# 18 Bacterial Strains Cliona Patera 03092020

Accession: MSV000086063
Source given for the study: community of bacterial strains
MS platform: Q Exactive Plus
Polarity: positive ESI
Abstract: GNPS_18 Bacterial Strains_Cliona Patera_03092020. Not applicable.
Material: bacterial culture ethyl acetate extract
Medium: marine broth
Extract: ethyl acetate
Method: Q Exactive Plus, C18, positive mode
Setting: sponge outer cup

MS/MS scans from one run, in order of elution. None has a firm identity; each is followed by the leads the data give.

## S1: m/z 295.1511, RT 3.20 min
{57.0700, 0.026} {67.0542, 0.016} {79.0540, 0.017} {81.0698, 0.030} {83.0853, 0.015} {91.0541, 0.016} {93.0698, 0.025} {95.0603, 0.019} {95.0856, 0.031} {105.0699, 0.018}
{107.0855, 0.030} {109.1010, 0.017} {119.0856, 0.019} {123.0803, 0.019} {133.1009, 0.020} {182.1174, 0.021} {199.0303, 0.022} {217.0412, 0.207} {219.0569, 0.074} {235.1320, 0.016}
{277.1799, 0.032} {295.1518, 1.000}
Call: C14H24NaO5+; most likely C14H24O5 as [M+Na]+. No structure assigned.

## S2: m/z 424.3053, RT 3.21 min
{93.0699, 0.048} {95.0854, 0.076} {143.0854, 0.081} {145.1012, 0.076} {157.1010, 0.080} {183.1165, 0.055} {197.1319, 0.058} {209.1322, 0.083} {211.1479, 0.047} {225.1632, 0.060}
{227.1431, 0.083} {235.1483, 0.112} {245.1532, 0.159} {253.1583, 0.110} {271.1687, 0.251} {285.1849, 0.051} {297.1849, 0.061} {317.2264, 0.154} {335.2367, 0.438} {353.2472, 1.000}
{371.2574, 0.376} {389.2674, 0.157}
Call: [M+NH4]+ of C24H38O5; best candidate, uncertain: 7-Ketodeoxycholic acid, CC(CCC(=O)O)C1CCC2C3C(=O)CC4CC(O)CCC4(C)C3CC(O)C12C. Class: Steroids and steroid derivatives. Confidence 0.66.
Structure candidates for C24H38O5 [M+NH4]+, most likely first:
7-Ketodeoxycholic acid, CC(CCC(=O)O)C1CCC2C3C(=O)CC4CC(O)CCC4(C)C3CC(O)C12C, p=0.66
none of these, p=0.34
Peaks:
389.2674 C24H37O4+
371.2574 C24H35O3+
353.2472 C24H33O2+
335.2367 C24H31O+
227.1431 C16H19O+
225.1632 C17H21+
211.1479 C16H19+
209.1322 C16H17+
197.1319 C15H17+
183.1165 C14H15+
157.1010 C12H13+
145.1012 C11H13+
143.0854 C11H11+
95.0854 C7H11+
93.0699 C7H9+

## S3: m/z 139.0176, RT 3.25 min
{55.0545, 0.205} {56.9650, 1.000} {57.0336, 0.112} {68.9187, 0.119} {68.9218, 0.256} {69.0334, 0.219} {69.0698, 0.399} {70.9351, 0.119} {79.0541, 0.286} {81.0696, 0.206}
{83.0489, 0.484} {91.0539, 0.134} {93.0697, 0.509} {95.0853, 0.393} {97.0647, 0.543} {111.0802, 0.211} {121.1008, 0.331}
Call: Low-mass fragments fit 57.0336 C3H5O+, 55.0545 C4H7+. No confident formula. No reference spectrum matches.

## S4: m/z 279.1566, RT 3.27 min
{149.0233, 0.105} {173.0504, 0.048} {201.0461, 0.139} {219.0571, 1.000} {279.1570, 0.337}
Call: Best ion formula, uncertain: C14H24NaO4+. A better scan would help confirm this.

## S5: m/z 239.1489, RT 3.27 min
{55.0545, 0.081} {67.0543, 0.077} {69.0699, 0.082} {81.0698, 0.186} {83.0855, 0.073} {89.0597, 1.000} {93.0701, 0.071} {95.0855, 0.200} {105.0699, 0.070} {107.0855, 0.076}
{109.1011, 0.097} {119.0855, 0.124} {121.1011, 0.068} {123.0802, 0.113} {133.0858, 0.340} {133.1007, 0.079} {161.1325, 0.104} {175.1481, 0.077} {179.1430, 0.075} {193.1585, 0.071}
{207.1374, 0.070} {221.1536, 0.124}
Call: C10H23O6+; most likely C10H22O6 as [M+H]+. No structure assigned. Confidence 0.75.
Structure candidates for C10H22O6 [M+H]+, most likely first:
pentaethylene glycol, OCCOCCOCCOCCOCCO, p=0.23
none of these, p=0.77
Peaks:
133.0858 C6H13O3+
123.0802 C8H11O+
121.1011 C9H13+
119.0855 C9H11+
109.1011 C8H13+
107.0855 C8H11+
105.0699 C8H9+
95.0855 C7H11+
93.0701 C7H9+
89.0597 C4H9O2+
83.0855 C6H11+
81.0698 C6H9+
69.0699 C5H9+
67.0543 C5H7+
55.0545 C4H7+

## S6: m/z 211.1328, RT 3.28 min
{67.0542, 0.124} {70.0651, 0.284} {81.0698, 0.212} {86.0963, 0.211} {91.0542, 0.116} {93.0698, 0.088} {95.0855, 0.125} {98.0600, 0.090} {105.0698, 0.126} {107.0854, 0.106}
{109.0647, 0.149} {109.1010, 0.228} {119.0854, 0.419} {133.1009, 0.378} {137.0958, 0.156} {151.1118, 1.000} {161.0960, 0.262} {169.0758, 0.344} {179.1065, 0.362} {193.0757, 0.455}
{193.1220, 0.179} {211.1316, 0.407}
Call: Losses from the precursor: H2O to 193.1220, CH4O to 179.1065, C2H4O2 to 151.1118. Low-mass fragments fit 133.1009 C10H13+, 119.0854 C9H11+, 109.1010 C8H13+, 107.0854 C8H11+, 105.0698 C8H9+, 95.0855 C7H11+, 93.0698 C7H9+, 91.0542 C7H7+, 86.0963 C5H12N+, 81.0698 C6H9+, 67.0542 C5H7+. Possible markers: 86.0963 (leucine or isoleucine immonium). No confident formula. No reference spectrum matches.

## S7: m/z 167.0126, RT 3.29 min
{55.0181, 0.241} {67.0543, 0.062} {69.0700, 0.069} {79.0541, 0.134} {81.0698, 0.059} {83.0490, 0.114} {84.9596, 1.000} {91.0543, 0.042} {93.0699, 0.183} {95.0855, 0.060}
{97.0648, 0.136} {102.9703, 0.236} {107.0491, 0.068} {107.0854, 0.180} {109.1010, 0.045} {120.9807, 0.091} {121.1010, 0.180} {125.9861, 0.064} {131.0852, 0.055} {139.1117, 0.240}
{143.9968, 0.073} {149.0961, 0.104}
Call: Likely calcium adduct ion: CaC5H7N2O2+. A better scan would help confirm this. Confidence 0.71.

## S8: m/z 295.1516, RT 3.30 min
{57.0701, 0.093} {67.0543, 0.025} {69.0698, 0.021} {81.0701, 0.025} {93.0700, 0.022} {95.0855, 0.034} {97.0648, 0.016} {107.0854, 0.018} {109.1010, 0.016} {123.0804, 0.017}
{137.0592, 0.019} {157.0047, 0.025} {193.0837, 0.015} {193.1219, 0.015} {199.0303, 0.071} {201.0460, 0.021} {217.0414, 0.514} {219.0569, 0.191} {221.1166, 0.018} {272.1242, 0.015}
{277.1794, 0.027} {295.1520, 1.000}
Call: Best ion formula, uncertain: C14H24NaO5+.

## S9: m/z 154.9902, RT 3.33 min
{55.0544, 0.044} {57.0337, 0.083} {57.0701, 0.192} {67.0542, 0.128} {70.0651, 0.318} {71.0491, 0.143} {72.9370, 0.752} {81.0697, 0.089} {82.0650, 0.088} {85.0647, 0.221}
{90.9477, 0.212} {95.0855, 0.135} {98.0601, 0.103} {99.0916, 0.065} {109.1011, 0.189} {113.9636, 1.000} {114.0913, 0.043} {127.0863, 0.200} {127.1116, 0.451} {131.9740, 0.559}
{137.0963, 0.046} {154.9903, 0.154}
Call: Likely iron adduct ion: FeC4H7N2O+. Confidence 0.95.

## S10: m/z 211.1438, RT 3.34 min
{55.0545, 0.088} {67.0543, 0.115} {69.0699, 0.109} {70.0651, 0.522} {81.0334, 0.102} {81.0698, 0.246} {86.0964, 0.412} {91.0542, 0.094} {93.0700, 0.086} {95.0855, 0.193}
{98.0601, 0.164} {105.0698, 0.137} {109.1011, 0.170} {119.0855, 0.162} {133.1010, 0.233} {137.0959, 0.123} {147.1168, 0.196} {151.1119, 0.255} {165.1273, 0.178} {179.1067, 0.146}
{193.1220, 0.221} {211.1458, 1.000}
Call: Low-mass fragments fit 147.1168 C11H15+, 133.1010 C10H13+, 119.0855 C9H11+, 109.1011 C8H13+, 105.0698 C8H9+, 95.0855 C7H11+, 93.0700 C7H9+, 91.0542 C7H7+, 86.0964 C5H12N+, 81.0698 C6H9+, 70.0651 C4H8N+, 69.0699 C5H9+, 67.0543 C5H7+, 55.0545 C4H7+. Possible markers: 91.0542 (benzyl or tropylium), 86.0964 (leucine or isoleucine immonium), 70.0651 (proline immonium). Ranked ion formulas (unconfirmed): C11H19N2O2+ (score 0.36, explains 94%). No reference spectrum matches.

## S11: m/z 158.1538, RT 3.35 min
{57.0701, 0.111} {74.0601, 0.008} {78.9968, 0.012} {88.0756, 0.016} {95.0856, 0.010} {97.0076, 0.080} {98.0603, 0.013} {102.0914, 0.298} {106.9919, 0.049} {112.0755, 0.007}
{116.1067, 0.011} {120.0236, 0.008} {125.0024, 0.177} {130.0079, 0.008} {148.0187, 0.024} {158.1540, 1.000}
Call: C9H20NO+; most likely C9H19NO as [M+H]+. No structure assigned. Confidence 0.83.
Peaks:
158.1540 C9H20NO+ precursor
102.0914 C5H12NO+
88.0756 C4H10NO+
57.0701 C4H9+

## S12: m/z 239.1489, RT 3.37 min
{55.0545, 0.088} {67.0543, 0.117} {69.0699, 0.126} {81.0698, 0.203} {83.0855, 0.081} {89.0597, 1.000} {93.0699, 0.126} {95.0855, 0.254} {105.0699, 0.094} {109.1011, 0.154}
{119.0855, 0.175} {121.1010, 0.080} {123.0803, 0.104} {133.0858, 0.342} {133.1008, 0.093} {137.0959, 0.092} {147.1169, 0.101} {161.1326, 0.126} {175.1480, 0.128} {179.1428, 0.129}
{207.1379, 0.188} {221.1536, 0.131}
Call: Best ion formula, uncertain: C10H23O6+. A better scan would help confirm this. Confidence 0.88.
Structure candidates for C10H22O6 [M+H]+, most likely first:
pentaethylene glycol, OCCOCCOCCOCCOCCO, p=0.29
4-[2-[2-(2-hydroxyethoxy)ethoxy]ethoxy]butane-1,3-diol, OCCOCCOCCOCC(O)CCO, p=0.04
OCCOCC(COCCO)COCCO, p=0.03
none of these, p=0.64
Peaks:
137.0959 C9H13O+
133.0858 C6H13O3+
123.0803 C8H11O+
121.1010 C9H13+
119.0855 C9H11+
109.1011 C8H13+
105.0699 C8H9+
95.0855 C7H11+
93.0699 C7H9+
89.0597 C4H9O2+
83.0855 C6H11+
81.0698 C6H9+
69.0699 C5H9+
67.0543 C5H7+
55.0545 C4H7+

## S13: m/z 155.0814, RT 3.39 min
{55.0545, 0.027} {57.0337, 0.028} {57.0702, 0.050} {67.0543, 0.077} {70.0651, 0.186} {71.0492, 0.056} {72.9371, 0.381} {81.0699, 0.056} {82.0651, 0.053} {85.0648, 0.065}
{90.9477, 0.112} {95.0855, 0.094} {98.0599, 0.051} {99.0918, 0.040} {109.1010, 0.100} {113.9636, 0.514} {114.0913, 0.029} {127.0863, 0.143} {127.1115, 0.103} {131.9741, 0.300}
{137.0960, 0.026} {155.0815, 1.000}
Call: Composition C7H11N2O2+; not identified further. Some main peaks are unassigned, so the spectrum may be mixed.

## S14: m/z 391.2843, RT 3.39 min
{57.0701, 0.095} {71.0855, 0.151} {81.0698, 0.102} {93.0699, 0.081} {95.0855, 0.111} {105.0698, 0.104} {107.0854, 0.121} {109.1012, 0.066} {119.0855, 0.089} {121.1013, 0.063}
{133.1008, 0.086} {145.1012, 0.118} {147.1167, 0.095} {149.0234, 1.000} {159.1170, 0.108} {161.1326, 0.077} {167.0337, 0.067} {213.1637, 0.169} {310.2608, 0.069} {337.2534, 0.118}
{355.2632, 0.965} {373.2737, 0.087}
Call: [M+H]+ of C24H38O4; probably 12-Ketolithocholic acid, CC(CCC(=O)O)C1CCC2C3CCC4CC(O)CCC4(C)C3CC(=O)C12C or a near isomer. Class: Steroids and steroid derivatives. Confidence 0.74.
Structure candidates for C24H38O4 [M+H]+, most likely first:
12-Ketolithocholic acid, CC(CCC(=O)O)C1CCC2C3CCC4CC(O)CCC4(C)C3CC(=O)C12C, p=0.28
3beta-Hydroxy-11-oxo-5beta-cholan-24-oic Acid, CC(CCC(=O)O)C1CCC2C3CCC4CC(O)CCC4(C)C3C(=O)CC12C, p=0.12
3alpha,7beta-Dihydroxy-5beta-chol-22-en-24-oic Acid, CC(C=CC(=O)O)C1CCC2C3C(O)CC4CC(O)CCC4(C)C3CCC12C, p=0.06
7beta-Hydroxy-12-oxo-5beta-cholan-24-oic Acid, CC(CCC(=O)O)C1CCC2C3C(O)CC4CCCCC4(C)C3CC(=O)C12C, p=0.05
none of these, p=0.49
Peaks:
373.2737 C24H37O3+
355.2632 C24H35O2+
337.2534 C24H33O+
213.1637 C16H21+
167.0337 C8H7O4+
161.1326 C12H17+
159.1170 C12H15+
149.0234 C8H5O3+
147.1167 C11H15+
145.1012 C11H13+
133.1008 C10H13+
121.1013 C9H13+
119.0855 C9H11+
109.1012 C8H13+
107.0854 C8H11+
105.0698 C8H9+
95.0855 C7H11+
93.0699 C7H9+
81.0698 C6H9+
71.0855 C5H11+
57.0701 C4H9+

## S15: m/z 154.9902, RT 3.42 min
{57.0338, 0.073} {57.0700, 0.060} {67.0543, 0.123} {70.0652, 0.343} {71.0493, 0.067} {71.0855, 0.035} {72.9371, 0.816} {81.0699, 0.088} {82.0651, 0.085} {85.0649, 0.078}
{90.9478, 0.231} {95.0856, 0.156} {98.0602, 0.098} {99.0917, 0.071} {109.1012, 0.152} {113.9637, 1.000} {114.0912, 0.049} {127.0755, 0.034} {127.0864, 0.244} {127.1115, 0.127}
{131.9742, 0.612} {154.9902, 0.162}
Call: Likely iron adduct ion: FeC4H7N2O+. Confidence 0.95.

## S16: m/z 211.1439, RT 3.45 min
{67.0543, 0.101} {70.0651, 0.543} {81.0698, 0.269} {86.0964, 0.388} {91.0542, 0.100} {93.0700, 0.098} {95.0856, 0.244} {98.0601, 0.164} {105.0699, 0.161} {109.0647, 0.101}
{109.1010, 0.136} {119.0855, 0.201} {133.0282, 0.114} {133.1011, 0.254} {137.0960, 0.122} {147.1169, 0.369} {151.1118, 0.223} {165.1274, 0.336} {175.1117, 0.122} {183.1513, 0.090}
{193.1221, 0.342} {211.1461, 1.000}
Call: Low-mass fragments fit 147.1169 C11H15+, 133.1011 C10H13+, 119.0855 C9H11+, 109.1010 C8H13+, 105.0699 C8H9+, 95.0856 C7H11+, 93.0700 C7H9+, 91.0542 C7H7+, 86.0964 C5H12N+, 81.0698 C6H9+, 70.0651 C4H8N+, 67.0543 C5H7+. Possible markers: 91.0542 (benzyl or tropylium), 86.0964 (leucine or isoleucine immonium), 70.0651 (proline immonium). Ranked ion formulas (unconfirmed): C11H19N2O2+ (score 0.26, explains 86%). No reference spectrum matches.

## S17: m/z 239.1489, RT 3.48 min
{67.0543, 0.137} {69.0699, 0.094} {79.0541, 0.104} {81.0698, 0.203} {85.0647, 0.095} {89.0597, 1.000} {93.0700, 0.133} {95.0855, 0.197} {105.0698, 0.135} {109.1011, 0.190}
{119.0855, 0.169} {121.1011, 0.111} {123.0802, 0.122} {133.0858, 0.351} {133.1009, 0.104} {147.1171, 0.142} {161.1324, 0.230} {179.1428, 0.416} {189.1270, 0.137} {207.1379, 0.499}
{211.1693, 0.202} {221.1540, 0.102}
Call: Best ion formula, uncertain: C10H23O6+. Confidence 0.55.
Structure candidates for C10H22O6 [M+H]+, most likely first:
pentaethylene glycol, OCCOCCOCCOCCOCCO, p=0.23
4-[2-[2-(2-hydroxyethoxy)ethoxy]ethoxy]butane-1,3-diol, OCCOCCOCCOCC(O)CCO, p=0.04
6-[2-(2-hydroxyethoxy)ethoxy]hexane-1,4,5-triol, OCCCC(O)C(O)COCCOCCO, p=0.03
none of these, p=0.70
Peaks:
133.0858 C6H13O3+
123.0802 C8H11O+
121.1011 C9H13+
119.0855 C9H11+
109.1011 C8H13+
105.0698 C8H9+
95.0855 C7H11+
93.0700 C7H9+
89.0597 C4H9O2+
85.0647 C5H9O+
81.0698 C6H9+
79.0541 C6H7+
69.0699 C5H9+
67.0543 C5H7+

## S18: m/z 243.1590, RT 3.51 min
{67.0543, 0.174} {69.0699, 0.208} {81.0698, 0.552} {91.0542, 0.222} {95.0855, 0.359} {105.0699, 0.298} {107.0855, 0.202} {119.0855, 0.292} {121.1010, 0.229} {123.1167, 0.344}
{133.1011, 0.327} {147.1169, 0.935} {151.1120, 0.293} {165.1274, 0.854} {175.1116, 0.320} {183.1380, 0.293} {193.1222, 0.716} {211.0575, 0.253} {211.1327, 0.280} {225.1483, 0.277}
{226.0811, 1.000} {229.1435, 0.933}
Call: C13H23O4+; most likely C13H22O4 as [M+H]+. No structure assigned. Confidence 0.79.
Peaks:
229.1435 C12H21O4+
225.1483 C13H21O3+
211.1327 C12H19O3+
193.1222 C12H17O2+
183.1380 C11H19O2+
175.1116 C12H15O+
165.1274 C11H17O+
151.1120 C10H15O+
147.1169 C11H15+
133.1011 C10H13+
123.1167 C9H15+
121.1010 C9H13+
119.0855 C9H11+
107.0855 C8H11+
105.0699 C8H9+
95.0855 C7H11+
91.0542 C7H7+
81.0698 C6H9+
69.0699 C5H9+
67.0543 C5H7+

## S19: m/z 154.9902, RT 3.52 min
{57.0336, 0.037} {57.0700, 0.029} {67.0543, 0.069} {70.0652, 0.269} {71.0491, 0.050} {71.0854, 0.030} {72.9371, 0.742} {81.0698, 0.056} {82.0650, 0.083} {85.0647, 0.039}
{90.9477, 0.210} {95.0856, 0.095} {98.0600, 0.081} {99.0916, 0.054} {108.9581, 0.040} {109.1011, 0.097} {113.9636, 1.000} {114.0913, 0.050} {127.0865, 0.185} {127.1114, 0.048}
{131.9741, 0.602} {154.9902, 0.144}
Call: Likely iron adduct ion: FeC4H7N2O+. Confidence 0.95.

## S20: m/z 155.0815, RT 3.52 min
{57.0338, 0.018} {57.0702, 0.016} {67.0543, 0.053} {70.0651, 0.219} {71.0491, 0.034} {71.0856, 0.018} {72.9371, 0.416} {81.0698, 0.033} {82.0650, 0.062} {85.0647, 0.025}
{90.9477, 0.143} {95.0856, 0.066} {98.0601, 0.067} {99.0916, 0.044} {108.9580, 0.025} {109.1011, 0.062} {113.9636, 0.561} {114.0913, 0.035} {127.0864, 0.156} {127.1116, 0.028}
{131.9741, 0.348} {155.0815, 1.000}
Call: Composition C7H11N2O2+; not identified further. Some main peaks are unassigned, so the spectrum may be mixed.

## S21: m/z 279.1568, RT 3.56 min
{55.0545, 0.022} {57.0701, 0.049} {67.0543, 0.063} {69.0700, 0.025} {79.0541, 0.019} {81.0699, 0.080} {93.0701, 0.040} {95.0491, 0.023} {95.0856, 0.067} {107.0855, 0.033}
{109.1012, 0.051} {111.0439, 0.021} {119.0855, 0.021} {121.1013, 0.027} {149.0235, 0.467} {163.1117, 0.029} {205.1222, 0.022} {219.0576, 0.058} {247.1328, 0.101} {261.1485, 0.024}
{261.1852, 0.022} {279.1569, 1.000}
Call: Best ion formula, uncertain: C14H24NaO4+.

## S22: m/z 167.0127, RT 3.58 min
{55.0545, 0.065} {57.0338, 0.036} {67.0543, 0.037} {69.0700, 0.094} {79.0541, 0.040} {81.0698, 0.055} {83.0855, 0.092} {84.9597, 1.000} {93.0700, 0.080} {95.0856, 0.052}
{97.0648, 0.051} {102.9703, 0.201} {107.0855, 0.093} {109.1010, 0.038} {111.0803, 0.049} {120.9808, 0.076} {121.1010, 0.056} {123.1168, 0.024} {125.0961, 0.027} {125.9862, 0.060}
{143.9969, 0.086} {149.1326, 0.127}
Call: Likely calcium adduct ion: CaC5H7N2O2+. Confidence 0.52.
